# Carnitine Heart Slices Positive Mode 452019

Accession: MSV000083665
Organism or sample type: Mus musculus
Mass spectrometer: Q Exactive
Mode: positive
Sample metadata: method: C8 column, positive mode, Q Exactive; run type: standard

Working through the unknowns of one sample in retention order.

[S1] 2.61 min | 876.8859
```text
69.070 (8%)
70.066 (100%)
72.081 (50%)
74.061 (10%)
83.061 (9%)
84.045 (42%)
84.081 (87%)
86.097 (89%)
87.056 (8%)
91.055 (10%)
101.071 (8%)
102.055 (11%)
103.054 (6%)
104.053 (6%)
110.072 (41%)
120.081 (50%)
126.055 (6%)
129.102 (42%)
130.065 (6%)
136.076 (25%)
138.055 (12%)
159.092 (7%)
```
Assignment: By mass alone: 159.092 C10H11N2+, 138.055 C7H8NO2+, 136.076 C8H10NO+, 130.065 C9H8N+, 129.102 C6H13N2O+, 126.055 C6H8NO2+, 120.081 C8H10N+, 110.072 C5H8N3+, 103.054 C8H7+, 102.055 C4H8NO2+, 101.071 C4H9N2O+, 91.055 C7H7+, 87.056 C3H7N2O+, 86.097 C5H12N+, 84.081 C5H10N+, 84.045 C4H6NO+, 83.061 C4H7N2+, 74.061 C3H8NO+, 72.081 C4H10N+, 70.066 C4H8N+. Often a marker: 136.076 (tyrosine immonium), 120.081 (phenylalanine immonium), 110.072 (histidine immonium); isomers are possible. Formula: undetermined. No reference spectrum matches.

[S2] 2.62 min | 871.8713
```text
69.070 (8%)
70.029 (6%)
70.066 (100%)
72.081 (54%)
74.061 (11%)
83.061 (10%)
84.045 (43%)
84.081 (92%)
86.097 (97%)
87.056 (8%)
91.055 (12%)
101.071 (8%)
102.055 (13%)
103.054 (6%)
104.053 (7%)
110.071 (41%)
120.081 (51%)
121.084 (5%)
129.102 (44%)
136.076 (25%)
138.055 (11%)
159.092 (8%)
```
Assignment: By mass alone: 159.092 C10H11N2+, 138.055 C7H8NO2+, 136.076 C8H10NO+, 129.102 C6H13N2O+, 120.081 C8H10N+, 110.071 C5H8N3+, 103.054 C8H7+, 102.055 C4H8NO2+, 101.071 C4H9N2O+, 91.055 C7H7+, 87.056 C3H7N2O+, 86.097 C5H12N+, 84.081 C5H10N+, 84.045 C4H6NO+, 83.061 C4H7N2+, 74.061 C3H8NO+, 72.081 C4H10N+, 70.066 C4H8N+, 70.029 C3H4NO+. Often a marker: 136.076 (tyrosine immonium), 120.081 (phenylalanine immonium), 110.071 (histidine immonium); isomers are possible. Formula: undetermined. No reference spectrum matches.

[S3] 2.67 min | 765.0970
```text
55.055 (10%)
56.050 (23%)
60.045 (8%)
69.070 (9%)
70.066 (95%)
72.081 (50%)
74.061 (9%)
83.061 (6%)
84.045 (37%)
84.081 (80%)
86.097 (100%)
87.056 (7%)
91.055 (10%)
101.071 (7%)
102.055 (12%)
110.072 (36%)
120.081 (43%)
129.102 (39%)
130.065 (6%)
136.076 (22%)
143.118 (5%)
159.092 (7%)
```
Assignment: By mass alone: 159.092 C10H11N2+, 143.118 C7H15N2O+, 136.076 C8H10NO+, 130.065 C9H8N+, 129.102 C6H13N2O+, 120.081 C8H10N+, 110.072 C5H8N3+, 102.055 C4H8NO2+, 101.071 C4H9N2O+, 91.055 C7H7+, 87.056 C3H7N2O+, 86.097 C5H12N+, 84.081 C5H10N+, 84.045 C4H6NO+, 83.061 C4H7N2+, 74.061 C3H8NO+, 72.081 C4H10N+, 70.066 C4H8N+. Often a marker: 136.076 (tyrosine immonium), 120.081 (phenylalanine immonium), 110.072 (histidine immonium); isomers are possible. Formula: undetermined. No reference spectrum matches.

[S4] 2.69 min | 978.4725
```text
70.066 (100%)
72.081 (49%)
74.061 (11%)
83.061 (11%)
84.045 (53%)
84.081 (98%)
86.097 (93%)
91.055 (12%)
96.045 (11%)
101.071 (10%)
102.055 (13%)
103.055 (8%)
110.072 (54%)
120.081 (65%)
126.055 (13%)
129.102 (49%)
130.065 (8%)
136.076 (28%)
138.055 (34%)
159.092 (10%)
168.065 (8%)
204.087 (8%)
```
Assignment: By mass alone: 168.065 C8H10NO3+, 159.092 C10H11N2+, 138.055 C7H8NO2+, 136.076 C8H10NO+, 130.065 C9H8N+, 129.102 C6H13N2O+, 126.055 C6H8NO2+, 120.081 C8H10N+, 110.072 C5H8N3+, 103.055 C8H7+, 102.055 C4H8NO2+, 101.071 C4H9N2O+, 96.045 C5H6NO+, 91.055 C7H7+, 86.097 C5H12N+, 84.081 C5H10N+, 84.045 C4H6NO+, 83.061 C4H7N2+, 74.061 C3H8NO+, 72.081 C4H10N+, 70.066 C4H8N+. Often a marker: 136.076 (tyrosine immonium), 120.081 (phenylalanine immonium), 110.072 (histidine immonium); isomers are possible. Formula: undetermined. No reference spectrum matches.

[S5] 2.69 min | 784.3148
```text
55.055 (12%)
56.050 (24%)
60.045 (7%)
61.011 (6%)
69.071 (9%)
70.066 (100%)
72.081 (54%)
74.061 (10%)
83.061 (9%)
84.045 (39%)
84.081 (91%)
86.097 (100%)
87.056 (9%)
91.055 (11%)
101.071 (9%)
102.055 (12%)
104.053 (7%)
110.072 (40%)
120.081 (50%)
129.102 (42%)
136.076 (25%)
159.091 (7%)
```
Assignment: By mass alone: 159.091 C10H11N2+, 136.076 C8H10NO+, 129.102 C6H13N2O+, 120.081 C8H10N+, 110.072 C5H8N3+, 102.055 C4H8NO2+, 101.071 C4H9N2O+, 91.055 C7H7+, 87.056 C3H7N2O+, 86.097 C5H12N+, 84.081 C5H10N+, 84.045 C4H6NO+, 83.061 C4H7N2+, 74.061 C3H8NO+, 72.081 C4H10N+, 70.066 C4H8N+. Often a marker: 136.076 (tyrosine immonium), 120.081 (phenylalanine immonium), 110.072 (histidine immonium); isomers are possible. Formula: undetermined. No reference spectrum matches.

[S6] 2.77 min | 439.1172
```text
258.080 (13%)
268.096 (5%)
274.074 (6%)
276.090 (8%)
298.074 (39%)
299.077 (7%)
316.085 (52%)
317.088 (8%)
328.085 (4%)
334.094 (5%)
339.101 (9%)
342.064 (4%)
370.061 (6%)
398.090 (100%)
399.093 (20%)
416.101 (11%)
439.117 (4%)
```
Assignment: Candidate ion formulas, none certain: C19H23N2O8S+ (score 0.10, explains 78%). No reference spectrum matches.

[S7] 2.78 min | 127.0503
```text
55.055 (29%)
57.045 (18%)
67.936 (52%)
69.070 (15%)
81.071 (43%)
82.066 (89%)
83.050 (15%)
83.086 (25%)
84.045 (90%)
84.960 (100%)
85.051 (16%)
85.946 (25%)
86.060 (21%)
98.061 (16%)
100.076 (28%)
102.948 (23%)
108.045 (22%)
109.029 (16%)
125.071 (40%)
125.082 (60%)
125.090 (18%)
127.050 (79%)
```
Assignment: Ion formula probably C5H7N2O2+. The call may need more than this one scan. Much of the strong signal is not assigned to this ion.

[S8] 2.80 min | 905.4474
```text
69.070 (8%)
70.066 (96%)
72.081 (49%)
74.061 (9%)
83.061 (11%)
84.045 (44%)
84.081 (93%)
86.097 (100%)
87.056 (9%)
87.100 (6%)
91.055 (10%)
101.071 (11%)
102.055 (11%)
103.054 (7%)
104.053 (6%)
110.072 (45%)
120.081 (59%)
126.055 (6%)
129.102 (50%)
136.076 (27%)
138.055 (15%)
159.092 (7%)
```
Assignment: By mass alone: 159.092 C10H11N2+, 138.055 C7H8NO2+, 136.076 C8H10NO+, 129.102 C6H13N2O+, 126.055 C6H8NO2+, 120.081 C8H10N+, 110.072 C5H8N3+, 103.054 C8H7+, 102.055 C4H8NO2+, 101.071 C4H9N2O+, 91.055 C7H7+, 87.056 C3H7N2O+, 86.097 C5H12N+, 84.081 C5H10N+, 84.045 C4H6NO+, 83.061 C4H7N2+, 74.061 C3H8NO+, 72.081 C4H10N+, 70.066 C4H8N+, 69.070 C5H9+. Often a marker: 136.076 (tyrosine immonium), 120.081 (phenylalanine immonium), 110.072 (histidine immonium); isomers are possible. Formula: undetermined. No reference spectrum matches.

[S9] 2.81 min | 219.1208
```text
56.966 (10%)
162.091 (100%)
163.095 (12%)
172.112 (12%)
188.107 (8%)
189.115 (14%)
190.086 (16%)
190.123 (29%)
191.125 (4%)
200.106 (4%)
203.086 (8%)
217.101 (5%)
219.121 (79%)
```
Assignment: Ion C13H16NO2+, likely [M+H]+ of C13H15NO2; structure open. What was isolated is the M+1 isotope of that ion. Confidence 0.89.

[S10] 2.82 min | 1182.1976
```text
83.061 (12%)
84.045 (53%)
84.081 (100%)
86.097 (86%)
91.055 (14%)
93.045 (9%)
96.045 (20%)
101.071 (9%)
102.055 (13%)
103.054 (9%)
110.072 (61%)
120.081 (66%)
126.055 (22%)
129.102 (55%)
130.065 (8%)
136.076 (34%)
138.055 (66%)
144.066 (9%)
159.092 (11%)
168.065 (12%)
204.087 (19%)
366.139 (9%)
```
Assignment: By mass alone: 168.065 C8H10NO3+, 159.092 C10H11N2+, 144.066 C6H10NO3+, 138.055 C7H8NO2+, 136.076 C8H10NO+, 130.065 C9H8N+, 129.102 C6H13N2O+, 126.055 C6H8NO2+, 120.081 C8H10N+, 110.072 C5H8N3+, 103.054 C8H7+, 102.055 C4H8NO2+, 101.071 C4H9N2O+, 96.045 C5H6NO+, 93.045 C5H5N2+, 91.055 C7H7+, 86.097 C5H12N+, 84.081 C5H10N+, 84.045 C4H6NO+, 83.061 C4H7N2+. Often a marker: 136.076 (tyrosine immonium), 120.081 (phenylalanine immonium), 110.072 (histidine immonium); isomers are possible. Formula: undetermined. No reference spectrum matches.

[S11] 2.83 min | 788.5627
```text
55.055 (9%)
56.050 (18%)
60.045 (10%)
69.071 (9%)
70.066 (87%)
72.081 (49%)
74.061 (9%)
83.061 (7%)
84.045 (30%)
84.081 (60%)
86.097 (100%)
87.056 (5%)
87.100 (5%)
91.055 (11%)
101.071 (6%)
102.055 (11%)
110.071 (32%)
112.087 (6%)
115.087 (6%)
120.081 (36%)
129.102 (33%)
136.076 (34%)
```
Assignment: By mass alone: 136.076 C8H10NO+, 129.102 C6H13N2O+, 120.081 C8H10N+, 115.087 C5H11N2O+, 112.087 C5H10N3+, 110.071 C5H8N3+, 102.055 C4H8NO2+, 101.071 C4H9N2O+, 91.055 C7H7+, 87.056 C3H7N2O+, 86.097 C5H12N+, 84.081 C5H10N+, 84.045 C4H6NO+, 83.061 C4H7N2+, 74.061 C3H8NO+, 72.081 C4H10N+, 70.066 C4H8N+. Often a marker: 136.076 (tyrosine immonium), 120.081 (phenylalanine immonium), 110.071 (histidine immonium); isomers are possible. Formula: undetermined. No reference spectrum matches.

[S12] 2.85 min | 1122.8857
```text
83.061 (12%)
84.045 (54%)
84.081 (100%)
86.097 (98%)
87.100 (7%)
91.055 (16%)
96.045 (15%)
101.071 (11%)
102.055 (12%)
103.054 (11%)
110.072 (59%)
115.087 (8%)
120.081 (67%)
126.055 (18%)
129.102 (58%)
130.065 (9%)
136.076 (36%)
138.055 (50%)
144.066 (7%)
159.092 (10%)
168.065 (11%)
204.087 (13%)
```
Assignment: By mass alone: 168.065 C8H10NO3+, 159.092 C10H11N2+, 144.066 C6H10NO3+, 138.055 C7H8NO2+, 136.076 C8H10NO+, 130.065 C9H8N+, 129.102 C6H13N2O+, 126.055 C6H8NO2+, 120.081 C8H10N+, 115.087 C5H11N2O+, 110.072 C5H8N3+, 103.054 C8H7+, 102.055 C4H8NO2+, 101.071 C4H9N2O+, 96.045 C5H6NO+, 91.055 C7H7+, 86.097 C5H12N+, 84.081 C5H10N+, 84.045 C4H6NO+, 83.061 C4H7N2+. Often a marker: 136.076 (tyrosine immonium), 120.081 (phenylalanine immonium), 110.072 (histidine immonium); isomers are possible. Formula: undetermined. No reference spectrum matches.

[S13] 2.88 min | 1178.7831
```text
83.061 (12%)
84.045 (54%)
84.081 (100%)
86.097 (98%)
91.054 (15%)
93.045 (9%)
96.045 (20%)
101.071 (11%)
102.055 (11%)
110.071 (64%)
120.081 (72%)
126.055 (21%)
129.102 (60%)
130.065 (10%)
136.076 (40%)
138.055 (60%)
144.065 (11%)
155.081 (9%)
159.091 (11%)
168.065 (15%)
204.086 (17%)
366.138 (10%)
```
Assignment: By mass alone: 159.091 C10H11N2+, 144.065 C6H10NO3+, 138.055 C7H8NO2+, 136.076 C8H10NO+, 130.065 C9H8N+, 129.102 C6H13N2O+, 126.055 C6H8NO2+, 120.081 C8H10N+, 110.071 C5H8N3+, 102.055 C4H8NO2+, 101.071 C4H9N2O+, 96.045 C5H6NO+, 93.045 C5H5N2+, 91.054 C7H7+, 86.097 C5H12N+, 84.081 C5H10N+, 84.045 C4H6NO+, 83.061 C4H7N2+. Often a marker: 136.076 (tyrosine immonium), 120.081 (phenylalanine immonium), 110.071 (histidine immonium); isomers are possible. Formula: undetermined. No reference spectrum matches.

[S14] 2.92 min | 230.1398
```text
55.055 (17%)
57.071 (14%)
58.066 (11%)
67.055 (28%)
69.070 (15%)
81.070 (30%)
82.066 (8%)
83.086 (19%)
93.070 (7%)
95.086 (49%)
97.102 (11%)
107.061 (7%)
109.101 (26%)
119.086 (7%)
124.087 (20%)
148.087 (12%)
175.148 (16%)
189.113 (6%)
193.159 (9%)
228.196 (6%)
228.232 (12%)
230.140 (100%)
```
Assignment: Ion C12H16N5+, likely [M+H]+ of C12H15N5; structure open. Confidence 0.80.
Peak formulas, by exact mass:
55.055 C4H7+
57.071 C4H9+
58.066 C3H8N+
67.055 C5H7+
69.070 C5H9+
81.070 C6H9+
82.066 C5H8N+
83.086 C6H11+
93.070 C7H9+
95.086 C7H11+
97.102 C7H13+
107.061 C6H7N2+
109.101 C8H13+
119.086 C9H11+
124.087 C6H10N3+
148.087 C8H10N3+ (C4H6N2 lost)
189.113 C10H13N4+ (C2H3N lost)
230.140 C12H16N5+ (precursor)
Possible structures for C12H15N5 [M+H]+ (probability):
Cc1cc(Nc2cc(C)nc(C)n2)nc(C)n1, p=0.18
Cc1cc(C)nc(Nc2nc(C)cc(C)n2)n1, p=0.09
not listed, p=0.73

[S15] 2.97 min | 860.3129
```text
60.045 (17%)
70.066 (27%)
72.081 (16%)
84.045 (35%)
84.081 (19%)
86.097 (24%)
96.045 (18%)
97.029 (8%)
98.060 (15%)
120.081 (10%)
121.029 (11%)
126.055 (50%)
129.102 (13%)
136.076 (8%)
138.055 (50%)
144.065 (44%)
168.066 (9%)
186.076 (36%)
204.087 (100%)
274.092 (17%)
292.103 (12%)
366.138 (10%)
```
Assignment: [M+H-H2O]+ of C33H55N3O24; a weak lead is CC(=O)NC1C(OCC2OC(O)C(NC(C)=O)C(OC3OC(COC4(C(=O)O)CC(O)C(NC(C)=O)C(C(O)C(O)CO)O4)C(O)C(O)C3O)C2O)OC(CO)C(O)C1O or something close to it. Confidence 0.51.
Peak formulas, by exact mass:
60.045 C2H6NO+
70.066 C4H8N+
72.081 C4H10N+
84.045 C4H6NO+
84.081 C5H10N+
86.097 C5H12N+
96.045 C5H6NO+
97.029 C5H5O2+
98.060 C5H8NO+
120.081 C8H10N+
121.029 C7H5O2+
126.055 C6H8NO2+
129.102 C6H13N2O+
136.076 C8H10NO+
138.055 C7H8NO2+
144.065 C6H10NO3+
168.066 C8H10NO3+
186.076 C8H12NO4+
204.087 C8H14NO5+
274.092 C11H16NO7+
292.103 C11H18NO8+

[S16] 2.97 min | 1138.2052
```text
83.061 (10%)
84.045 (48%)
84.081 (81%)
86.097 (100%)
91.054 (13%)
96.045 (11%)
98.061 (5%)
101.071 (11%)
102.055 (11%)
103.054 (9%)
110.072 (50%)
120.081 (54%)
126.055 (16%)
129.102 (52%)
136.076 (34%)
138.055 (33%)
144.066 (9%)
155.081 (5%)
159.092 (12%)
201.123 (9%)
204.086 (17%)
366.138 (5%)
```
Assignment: By mass alone: 159.092 C10H11N2+, 155.081 C7H11N2O2+, 144.066 C6H10NO3+, 138.055 C7H8NO2+, 136.076 C8H10NO+, 129.102 C6H13N2O+, 126.055 C6H8NO2+, 120.081 C8H10N+, 110.072 C5H8N3+, 103.054 C8H7+, 102.055 C4H8NO2+, 101.071 C4H9N2O+, 98.061 C5H8NO+, 96.045 C5H6NO+, 91.054 C7H7+, 86.097 C5H12N+, 84.081 C5H10N+, 84.045 C4H6NO+, 83.061 C4H7N2+. Often a marker: 136.076 (tyrosine immonium), 120.081 (phenylalanine immonium), 110.072 (histidine immonium); isomers are possible. Formula: undetermined. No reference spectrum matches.

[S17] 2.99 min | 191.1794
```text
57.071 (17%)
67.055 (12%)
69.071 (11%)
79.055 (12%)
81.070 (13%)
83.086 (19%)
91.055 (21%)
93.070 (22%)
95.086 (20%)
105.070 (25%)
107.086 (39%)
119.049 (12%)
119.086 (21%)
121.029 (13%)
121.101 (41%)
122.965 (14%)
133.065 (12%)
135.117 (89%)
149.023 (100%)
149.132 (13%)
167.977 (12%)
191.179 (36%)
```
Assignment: The ion is C14H23+. Confidence 1.00.
Peak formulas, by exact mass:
57.071 C4H9+
67.055 C5H7+
69.071 C5H9+
79.055 C6H7+
81.070 C6H9+
83.086 C6H11+
91.055 C7H7+
93.070 C7H9+ (C7H14 lost)
95.086 C7H11+ (C7H12 lost)
105.070 C8H9+ (C6H14 lost)
107.086 C8H11+ (C6H12 lost)
119.086 C9H11+ (C5H12 lost)
121.101 C9H13+ (C5H10 lost)
135.117 C10H15+ (C4H8 lost)
149.132 C11H17+ (C3H6 lost)
191.179 C14H23+ (precursor)

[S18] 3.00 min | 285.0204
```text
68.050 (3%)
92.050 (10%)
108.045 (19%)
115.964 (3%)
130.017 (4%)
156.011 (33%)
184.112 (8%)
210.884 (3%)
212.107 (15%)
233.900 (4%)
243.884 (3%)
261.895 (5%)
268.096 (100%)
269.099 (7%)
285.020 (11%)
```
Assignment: The ion is C10H10ClN4O2S+. Much of the strong signal is not assigned to this ion.

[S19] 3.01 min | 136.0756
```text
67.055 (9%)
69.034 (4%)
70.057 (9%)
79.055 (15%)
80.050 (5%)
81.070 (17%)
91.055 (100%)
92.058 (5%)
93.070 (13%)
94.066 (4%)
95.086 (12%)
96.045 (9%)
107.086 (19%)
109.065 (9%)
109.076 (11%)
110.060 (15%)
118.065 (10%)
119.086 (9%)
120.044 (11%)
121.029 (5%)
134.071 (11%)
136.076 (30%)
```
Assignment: The ion is C8H10NO+. This scan alone may not settle the call. Confidence 0.98.
Peak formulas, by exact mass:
67.055 C5H7+ (C3H3NO lost)
69.034 C4H5O+ (C4H5N lost)
79.055 C6H7+ (C2H3NO lost)
80.050 C5H6N+ (C3H4O lost)
81.070 C6H9+ (C2HNO lost)
91.055 C7H7+ (CH3NO lost)
93.070 C7H9+ (HNCO lost)
94.066 C6H8N+ (C2H2O lost)
96.045 C5H6NO+ (C3H4 lost)
109.065 C7H9O+ (HCN lost)
110.060 C6H8NO+ (C2H2 lost)
118.065 C8H8N+ (H2O lost)
120.044 C7H6NO+ (CH4 lost)
136.076 C8H10NO+ (precursor)

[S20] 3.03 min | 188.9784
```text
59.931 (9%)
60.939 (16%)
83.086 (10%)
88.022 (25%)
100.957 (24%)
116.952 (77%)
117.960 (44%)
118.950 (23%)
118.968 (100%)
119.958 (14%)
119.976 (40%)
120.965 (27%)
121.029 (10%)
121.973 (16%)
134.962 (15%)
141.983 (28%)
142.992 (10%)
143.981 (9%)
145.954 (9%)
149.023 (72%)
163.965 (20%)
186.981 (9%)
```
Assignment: Likely inorganic or metal-containing ion. Confidence 0.80.

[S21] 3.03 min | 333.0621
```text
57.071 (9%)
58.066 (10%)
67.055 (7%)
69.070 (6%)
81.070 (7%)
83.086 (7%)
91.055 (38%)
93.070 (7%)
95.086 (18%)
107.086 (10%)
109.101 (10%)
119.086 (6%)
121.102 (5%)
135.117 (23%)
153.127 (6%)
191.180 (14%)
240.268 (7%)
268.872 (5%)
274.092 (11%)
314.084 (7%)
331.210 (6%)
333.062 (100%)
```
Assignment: By mass alone: 135.117 C10H15+, 121.102 C9H13+, 119.086 C9H11+, 109.101 C8H13+, 107.086 C8H11+, 95.086 C7H11+, 93.070 C7H9+, 91.055 C7H7+, 83.086 C6H11+, 81.070 C6H9+, 69.070 C5H9+, 67.055 C5H7+. Often a marker: 91.055 (benzyl or tropylium); isomers are possible. Formula: undetermined. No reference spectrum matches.

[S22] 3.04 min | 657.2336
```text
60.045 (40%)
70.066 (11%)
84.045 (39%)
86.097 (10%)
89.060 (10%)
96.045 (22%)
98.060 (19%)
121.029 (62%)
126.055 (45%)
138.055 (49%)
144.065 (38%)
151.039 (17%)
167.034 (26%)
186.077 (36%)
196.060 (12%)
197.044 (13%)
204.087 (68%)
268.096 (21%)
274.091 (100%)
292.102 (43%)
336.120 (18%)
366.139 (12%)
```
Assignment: The ion is C25H41N2O18+. Confidence 1.00.
Peak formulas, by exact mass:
60.045 C2H6NO+
70.066 C4H8N+
84.045 C4H6NO+
86.097 C5H12N+
89.060 C4H9O2+
96.045 C5H6NO+
98.060 C5H8NO+
121.029 C7H5O2+
126.055 C6H8NO2+
138.055 C7H8NO2+
144.065 C6H10NO3+
151.039 C8H7O3+
167.034 C8H7O4+
186.077 C8H12NO4+
196.060 C9H10NO4+
197.044 C9H9O5+
204.087 C8H14NO5+
268.096 C16H14NO3+
336.120 C17H20O7+•
366.139 C14H24NO10+
